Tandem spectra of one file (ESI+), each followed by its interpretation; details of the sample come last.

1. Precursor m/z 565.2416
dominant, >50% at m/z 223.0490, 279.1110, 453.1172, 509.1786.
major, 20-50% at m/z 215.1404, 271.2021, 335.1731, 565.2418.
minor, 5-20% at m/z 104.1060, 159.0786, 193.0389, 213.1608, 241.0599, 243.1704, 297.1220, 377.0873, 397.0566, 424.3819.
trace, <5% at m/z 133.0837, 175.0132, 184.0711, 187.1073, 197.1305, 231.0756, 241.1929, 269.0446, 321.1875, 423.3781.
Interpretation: Tentative composition C29H43O7P2+. Confidence 0.58. Eluted at 38.8 min.
Peak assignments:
- 565.2418 C29H43O7P2+ (precursor)
- 509.1786 C25H35O7P2+ (loss of C4H8)
- 453.1172 C21H27O7P2+
- 397.0566 C17H19O7P2+
- 377.0873 C15H23O7P2+
- 335.1731 C19H28O3P+
- 297.1220 C15H22O4P+
- 279.1110 C15H20O3P+
- 271.2021 C19H27O+
- 241.0599 C11H14O4P+
- 231.0756 C10H16O4P+
- 223.0490 C11H12O3P+
- 215.1404 C15H19O+
- 213.1608 C16H21+
- 159.0786 C11H11O+

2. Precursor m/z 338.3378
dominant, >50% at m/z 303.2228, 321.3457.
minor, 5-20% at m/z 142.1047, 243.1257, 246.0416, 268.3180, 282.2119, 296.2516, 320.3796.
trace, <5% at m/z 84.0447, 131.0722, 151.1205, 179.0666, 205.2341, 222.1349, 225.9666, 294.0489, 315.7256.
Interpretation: The ion is C22H44NO+. This scan alone may not settle the call. Much of the strong signal is not assigned to this ion. Eluted at 38.3 min.

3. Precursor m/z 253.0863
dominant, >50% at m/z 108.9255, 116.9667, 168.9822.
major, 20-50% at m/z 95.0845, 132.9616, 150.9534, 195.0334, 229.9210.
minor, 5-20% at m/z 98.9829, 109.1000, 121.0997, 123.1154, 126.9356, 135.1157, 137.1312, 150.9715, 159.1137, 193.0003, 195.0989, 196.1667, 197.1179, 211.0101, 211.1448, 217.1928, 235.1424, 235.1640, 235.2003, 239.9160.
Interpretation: Fragments with one fitting formula: 135.1157 C10H15+, 123.1154 C9H15+, 121.0997 C9H13+, 109.1000 C8H13+, 95.0845 C7H11+. Eluted at 39.0 min.

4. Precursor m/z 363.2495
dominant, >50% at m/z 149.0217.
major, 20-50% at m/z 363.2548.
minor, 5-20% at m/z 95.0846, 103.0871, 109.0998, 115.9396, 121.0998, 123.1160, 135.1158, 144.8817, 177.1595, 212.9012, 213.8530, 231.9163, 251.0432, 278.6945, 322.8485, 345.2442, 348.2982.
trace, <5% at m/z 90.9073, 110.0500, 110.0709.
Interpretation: Tentative formulas, best first: C22H35O4+, score 0.50. Top candidate: [M+H]+ of C22H34O4. Under C22H35O4+: peaks explained: 149.0217 C8H5O3+, 135.1158 C10H15+, 123.1160 C9H15+, 121.0998 C9H13+, 109.0998 C8H13+, 95.0846 C7H11+. Eluted at 39.6 min.

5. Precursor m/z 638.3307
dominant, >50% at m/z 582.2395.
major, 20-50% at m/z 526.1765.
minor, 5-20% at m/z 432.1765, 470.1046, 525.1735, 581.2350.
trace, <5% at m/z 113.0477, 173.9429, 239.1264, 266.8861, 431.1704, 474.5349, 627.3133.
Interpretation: Tentative composition C33H54NO7P2+. Another ion of the same compound would help confirm this. Much of the strong signal is not assigned to this ion. Eluted at 39.4 min.

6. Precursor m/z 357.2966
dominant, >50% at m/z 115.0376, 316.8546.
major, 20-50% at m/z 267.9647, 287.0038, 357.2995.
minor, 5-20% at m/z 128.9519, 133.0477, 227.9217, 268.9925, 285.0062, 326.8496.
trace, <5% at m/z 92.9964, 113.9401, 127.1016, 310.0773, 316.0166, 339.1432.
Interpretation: Tentative composition C21H41O4+. Eluted at 39.0 min.

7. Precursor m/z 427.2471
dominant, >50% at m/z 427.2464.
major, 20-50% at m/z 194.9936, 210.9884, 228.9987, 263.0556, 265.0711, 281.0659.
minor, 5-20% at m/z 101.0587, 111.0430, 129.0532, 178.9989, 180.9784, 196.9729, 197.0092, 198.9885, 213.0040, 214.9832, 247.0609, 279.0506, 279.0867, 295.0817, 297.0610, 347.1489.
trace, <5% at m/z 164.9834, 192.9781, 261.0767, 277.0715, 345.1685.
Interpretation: Fragments with one fitting formula: 129.0532 C6H9O3+, 111.0430 C6H7O2+, 101.0587 C5H9O2+. Eluted at 38.8 min.

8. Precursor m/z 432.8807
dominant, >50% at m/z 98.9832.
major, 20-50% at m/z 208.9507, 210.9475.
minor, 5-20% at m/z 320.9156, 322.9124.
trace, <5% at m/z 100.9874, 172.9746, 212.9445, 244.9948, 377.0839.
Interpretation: Reads as inorganic or metal-containing ion. Confidence 0.80. Eluted at 39.5 min.

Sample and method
Source: Homo sapiens
Mass spectrometer: LTQ Orbitrap Velos
Study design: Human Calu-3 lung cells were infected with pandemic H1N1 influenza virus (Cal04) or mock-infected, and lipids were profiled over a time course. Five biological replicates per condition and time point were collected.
This injection: treatment: pandemic H1N1 influenza virus (Cal04); strain: Calu-3; material: cultured lung cells, lipid extract; time: 24 h; extract: MPLEx chloroform/methanol, organic phase (lipids); method: lipidomics LC-MS/MS, positive mode, C18 column, LTQ Orbitrap Velos
Project: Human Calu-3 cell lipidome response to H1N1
